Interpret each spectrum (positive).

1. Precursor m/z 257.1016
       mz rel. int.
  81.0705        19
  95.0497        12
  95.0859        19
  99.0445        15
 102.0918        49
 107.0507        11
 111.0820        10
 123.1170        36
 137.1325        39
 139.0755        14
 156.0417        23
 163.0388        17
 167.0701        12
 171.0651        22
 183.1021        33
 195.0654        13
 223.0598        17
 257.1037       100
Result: Tentative composition C12H17O6+. (p = 0.59). Retention 1.6 min.
Annotated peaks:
  257.1037 = C12H17O6+ (precursor)
  223.0598 = C11H11O5+ (loss of CH6O)
  195.0654 = C10H11O4+ (loss of C2H6O2)
  183.1021 = C10H15O3+ (loss of C2H2O3)
  171.0651 = C8H11O4+ (loss of C4H6O2)
  167.0701 = C9H11O3+ (loss of C3H6O3)
  163.0388 = C9H7O3+ (loss of C3H10O3)
  156.0417 = C7H8O4+•
  139.0755 = C8H11O2+
  123.1170 = C9H15+
  99.0445 = C5H7O2+
  95.0859 = C7H11+
  95.0497 = C6H7O+
  81.0705 = C6H9+

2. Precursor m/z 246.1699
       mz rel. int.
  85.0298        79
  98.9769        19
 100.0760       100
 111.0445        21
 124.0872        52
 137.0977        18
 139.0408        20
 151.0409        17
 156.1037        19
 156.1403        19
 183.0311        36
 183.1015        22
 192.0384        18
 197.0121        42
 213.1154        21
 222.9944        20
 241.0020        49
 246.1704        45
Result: Ion formula C12H24NO4+; adduct and structure open. Much of the strong signal is not assigned to this ion. Retention 1.7 min.

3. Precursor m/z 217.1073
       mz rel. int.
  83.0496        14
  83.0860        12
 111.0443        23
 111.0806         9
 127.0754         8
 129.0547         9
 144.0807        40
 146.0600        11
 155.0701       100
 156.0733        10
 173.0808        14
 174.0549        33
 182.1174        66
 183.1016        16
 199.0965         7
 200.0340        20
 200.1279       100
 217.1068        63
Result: Ion formula C10H17O5+; adduct and structure open. A better scan would help confirm this. Much of the strong signal is not assigned to this ion. Retention 1.7 min.

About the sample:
Source given for the study: environmental samples
Mass spectrometer: Q Exactive
Study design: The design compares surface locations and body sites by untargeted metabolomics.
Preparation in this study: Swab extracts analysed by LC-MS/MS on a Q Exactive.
Area: passenger
Material: car surface swab
Study: MS Human habitat Group 3
Tags: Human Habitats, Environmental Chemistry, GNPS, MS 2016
